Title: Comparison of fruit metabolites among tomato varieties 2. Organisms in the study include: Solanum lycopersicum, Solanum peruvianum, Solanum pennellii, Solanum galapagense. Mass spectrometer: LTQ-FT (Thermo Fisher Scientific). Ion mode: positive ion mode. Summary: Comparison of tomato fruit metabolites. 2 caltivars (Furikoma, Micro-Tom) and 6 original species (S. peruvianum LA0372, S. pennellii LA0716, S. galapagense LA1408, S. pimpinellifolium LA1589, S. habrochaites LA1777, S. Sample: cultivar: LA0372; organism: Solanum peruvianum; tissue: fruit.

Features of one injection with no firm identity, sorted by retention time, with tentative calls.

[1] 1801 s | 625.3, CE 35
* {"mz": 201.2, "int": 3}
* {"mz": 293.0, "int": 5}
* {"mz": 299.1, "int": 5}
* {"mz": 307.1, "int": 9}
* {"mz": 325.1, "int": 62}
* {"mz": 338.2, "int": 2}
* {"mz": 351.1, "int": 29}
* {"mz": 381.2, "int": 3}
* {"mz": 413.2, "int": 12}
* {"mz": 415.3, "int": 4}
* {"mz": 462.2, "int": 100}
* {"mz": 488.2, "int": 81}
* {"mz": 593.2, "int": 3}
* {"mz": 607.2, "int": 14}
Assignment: [M+H]+ of C36H36N2O8; a weak lead is Grossamide or its isomer, COc1cc(C2Oc3c(OC)cc(C=CC(=O)NCCc4ccc(O)cc4)cc3C2C(=O)NCCc2ccc(O)cc2)ccc1O or something close to it. A better scan would help confirm this. Estimated probability 0.69.
Candidates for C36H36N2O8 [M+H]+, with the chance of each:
- Grossamide or its isomer, COc1cc(C2Oc3c(OC)cc(C=CC(=O)NCCc4ccc(O)cc4)cc3C2C(=O)NCCc2ccc(O)cc2)ccc1O 27%
- Heliotropamide, COc1cc(C=C2C(=O)N(CCc3ccc(O)cc3)C(c3ccc(O)c(OC)c3)C2C(=O)NCCc2ccc(O)cc2)ccc1O 4%
- COc1ccc(C2Oc3c(O)cc(C=CC(=O)NCCc4ccc(O)cc4)cc3C2C(=O)NCCc2ccc(O)cc2)cc1OC 4%
- COc1cc(O)cc(C2Oc3c(OC)cc(C=CC(=O)NCCc4ccc(O)cc4)cc3C2C(=O)NCCc2ccc(O)cc2)c1 3%
- none of these 62%

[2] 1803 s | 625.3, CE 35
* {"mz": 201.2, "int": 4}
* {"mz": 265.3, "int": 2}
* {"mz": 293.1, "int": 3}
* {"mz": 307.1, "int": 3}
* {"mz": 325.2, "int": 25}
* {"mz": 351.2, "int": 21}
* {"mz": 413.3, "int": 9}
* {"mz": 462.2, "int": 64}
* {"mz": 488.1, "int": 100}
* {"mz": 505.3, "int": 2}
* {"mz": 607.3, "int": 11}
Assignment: [M+H]+ of C36H36N2O8; a weak lead is Grossamide or its isomer, COc1cc(C2Oc3c(OC)cc(C=CC(=O)NCCc4ccc(O)cc4)cc3C2C(=O)NCCc2ccc(O)cc2)ccc1O or something close to it. A better scan would help confirm this. Estimated probability 0.69.
Candidates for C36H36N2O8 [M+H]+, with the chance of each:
- Grossamide or its isomer, COc1cc(C2Oc3c(OC)cc(C=CC(=O)NCCc4ccc(O)cc4)cc3C2C(=O)NCCc2ccc(O)cc2)ccc1O 27%
- Heliotropamide, COc1cc(C=C2C(=O)N(CCc3ccc(O)cc3)C(c3ccc(O)c(OC)c3)C2C(=O)NCCc2ccc(O)cc2)ccc1O 4%
- COc1ccc(C2Oc3c(O)cc(C=CC(=O)NCCc4ccc(O)cc4)cc3C2C(=O)NCCc2ccc(O)cc2)cc1OC 4%
- COc1cc(O)cc(C2Oc3c(OC)cc(C=CC(=O)NCCc4ccc(O)cc4)cc3C2C(=O)NCCc2ccc(O)cc2)c1 3%
- none of these 62%

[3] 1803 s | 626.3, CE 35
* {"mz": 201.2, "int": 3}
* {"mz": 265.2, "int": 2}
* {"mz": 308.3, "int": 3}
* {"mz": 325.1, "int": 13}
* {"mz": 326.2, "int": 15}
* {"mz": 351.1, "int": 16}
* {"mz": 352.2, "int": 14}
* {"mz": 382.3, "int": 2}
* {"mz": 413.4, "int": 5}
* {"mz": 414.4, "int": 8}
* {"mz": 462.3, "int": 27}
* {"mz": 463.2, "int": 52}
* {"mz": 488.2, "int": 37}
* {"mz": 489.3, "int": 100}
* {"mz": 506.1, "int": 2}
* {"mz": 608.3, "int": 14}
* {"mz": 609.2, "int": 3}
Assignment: Tentative composition C36H37N2O8+. What was isolated is the M+1 isotope of that ion. Estimated probability 0.58.

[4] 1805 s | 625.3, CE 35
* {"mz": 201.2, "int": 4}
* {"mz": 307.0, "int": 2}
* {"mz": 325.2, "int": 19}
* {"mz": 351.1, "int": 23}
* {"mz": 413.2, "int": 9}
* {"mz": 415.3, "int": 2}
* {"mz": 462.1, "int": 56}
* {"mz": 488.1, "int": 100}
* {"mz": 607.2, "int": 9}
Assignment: [M+H]+ of C36H36N2O8; a weak lead is Grossamide or its isomer, COc1cc(C2Oc3c(OC)cc(C=CC(=O)NCCc4ccc(O)cc4)cc3C2C(=O)NCCc2ccc(O)cc2)ccc1O or something close to it. A better scan would help confirm this. Estimated probability 0.69.
Candidates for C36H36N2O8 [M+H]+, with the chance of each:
- Grossamide or its isomer, COc1cc(C2Oc3c(OC)cc(C=CC(=O)NCCc4ccc(O)cc4)cc3C2C(=O)NCCc2ccc(O)cc2)ccc1O 27%
- Heliotropamide, COc1cc(C=C2C(=O)N(CCc3ccc(O)cc3)C(c3ccc(O)c(OC)c3)C2C(=O)NCCc2ccc(O)cc2)ccc1O 4%
- COc1ccc(C2Oc3c(O)cc(C=CC(=O)NCCc4ccc(O)cc4)cc3C2C(=O)NCCc2ccc(O)cc2)cc1OC 4%
- COc1cc(O)cc(C2Oc3c(OC)cc(C=CC(=O)NCCc4ccc(O)cc4)cc3C2C(=O)NCCc2ccc(O)cc2)c1 3%
- none of these 62%

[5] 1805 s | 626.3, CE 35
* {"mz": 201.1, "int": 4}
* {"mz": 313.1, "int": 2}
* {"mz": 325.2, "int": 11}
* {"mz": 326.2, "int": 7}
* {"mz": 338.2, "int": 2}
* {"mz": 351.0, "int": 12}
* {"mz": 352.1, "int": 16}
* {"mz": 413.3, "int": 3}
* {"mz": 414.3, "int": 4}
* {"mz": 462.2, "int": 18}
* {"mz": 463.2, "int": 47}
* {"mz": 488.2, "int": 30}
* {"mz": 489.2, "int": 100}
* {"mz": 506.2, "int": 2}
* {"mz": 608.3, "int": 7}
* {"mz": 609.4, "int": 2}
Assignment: [M+H]+ of C36H36N2O8; a weak lead is Grossamide or its isomer, COc1cc(C2Oc3c(OC)cc(C=CC(=O)NCCc4ccc(O)cc4)cc3C2C(=O)NCCc2ccc(O)cc2)ccc1O or something close to it. What was isolated is the M+1 isotope of that ion. Estimated probability 0.68.

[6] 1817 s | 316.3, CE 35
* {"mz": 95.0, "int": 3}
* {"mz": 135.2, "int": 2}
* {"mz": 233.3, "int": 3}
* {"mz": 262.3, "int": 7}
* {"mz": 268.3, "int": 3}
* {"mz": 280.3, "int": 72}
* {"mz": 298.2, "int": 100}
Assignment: Ion formula C18H38NO3+; adduct and structure open. A better scan would help confirm this. Estimated probability 0.92.

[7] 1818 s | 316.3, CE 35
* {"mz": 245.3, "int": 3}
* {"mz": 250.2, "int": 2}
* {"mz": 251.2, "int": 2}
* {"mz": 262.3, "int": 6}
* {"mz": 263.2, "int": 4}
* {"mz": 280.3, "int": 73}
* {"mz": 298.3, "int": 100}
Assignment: Ion formula C18H38NO3+; adduct and structure open. A better scan would help confirm this.

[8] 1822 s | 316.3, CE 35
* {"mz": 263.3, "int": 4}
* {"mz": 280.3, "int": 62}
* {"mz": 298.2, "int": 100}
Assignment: Tentative composition C18H38NO3+. A better scan would help confirm this.

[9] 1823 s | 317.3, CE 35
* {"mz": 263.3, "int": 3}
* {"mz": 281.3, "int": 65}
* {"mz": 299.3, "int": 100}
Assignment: Tentative composition C18H38NO3+. What was isolated is the M+1 isotope of that ion.

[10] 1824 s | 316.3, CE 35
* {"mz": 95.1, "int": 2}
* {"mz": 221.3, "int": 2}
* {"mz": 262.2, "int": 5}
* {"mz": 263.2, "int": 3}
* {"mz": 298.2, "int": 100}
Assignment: Tentative composition C18H38NO3+. Estimated probability 0.71.

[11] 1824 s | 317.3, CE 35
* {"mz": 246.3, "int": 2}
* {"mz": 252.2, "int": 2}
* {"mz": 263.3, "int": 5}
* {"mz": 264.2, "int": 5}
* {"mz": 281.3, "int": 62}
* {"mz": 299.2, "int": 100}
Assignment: Tentative composition C18H38NO3+. What was isolated is the M+1 isotope of that ion.

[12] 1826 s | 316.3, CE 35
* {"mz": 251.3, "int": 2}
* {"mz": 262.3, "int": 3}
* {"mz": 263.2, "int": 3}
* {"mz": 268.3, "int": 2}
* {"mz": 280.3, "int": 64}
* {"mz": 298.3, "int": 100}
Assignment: Tentative composition C18H38NO3+. A better scan would help confirm this.

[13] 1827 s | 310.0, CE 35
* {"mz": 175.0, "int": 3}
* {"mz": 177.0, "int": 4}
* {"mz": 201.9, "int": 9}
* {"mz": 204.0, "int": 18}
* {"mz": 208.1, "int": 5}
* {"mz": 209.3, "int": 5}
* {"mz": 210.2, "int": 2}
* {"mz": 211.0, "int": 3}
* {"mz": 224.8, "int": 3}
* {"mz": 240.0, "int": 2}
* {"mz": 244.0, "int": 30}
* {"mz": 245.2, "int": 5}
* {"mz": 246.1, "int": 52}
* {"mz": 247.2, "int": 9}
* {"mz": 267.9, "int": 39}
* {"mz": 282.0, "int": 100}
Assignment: Likely inorganic or metal-containing ion. A better scan would help confirm this. Estimated probability 0.78.

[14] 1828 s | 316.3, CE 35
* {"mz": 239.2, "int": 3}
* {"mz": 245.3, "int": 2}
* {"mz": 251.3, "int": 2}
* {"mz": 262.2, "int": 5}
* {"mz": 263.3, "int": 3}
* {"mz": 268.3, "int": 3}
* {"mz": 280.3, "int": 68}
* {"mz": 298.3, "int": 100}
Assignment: Tentative composition C18H38NO3+. A better scan would help confirm this.

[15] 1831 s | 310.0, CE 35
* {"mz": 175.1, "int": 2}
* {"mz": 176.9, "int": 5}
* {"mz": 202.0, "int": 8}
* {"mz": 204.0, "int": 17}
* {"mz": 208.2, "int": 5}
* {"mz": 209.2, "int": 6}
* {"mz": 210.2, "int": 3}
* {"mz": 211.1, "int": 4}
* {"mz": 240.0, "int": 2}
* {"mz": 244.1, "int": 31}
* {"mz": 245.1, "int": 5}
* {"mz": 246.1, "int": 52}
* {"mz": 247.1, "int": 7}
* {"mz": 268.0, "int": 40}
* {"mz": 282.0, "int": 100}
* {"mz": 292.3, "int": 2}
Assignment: Likely inorganic or metal-containing ion. A better scan would help confirm this. Estimated probability 0.78.
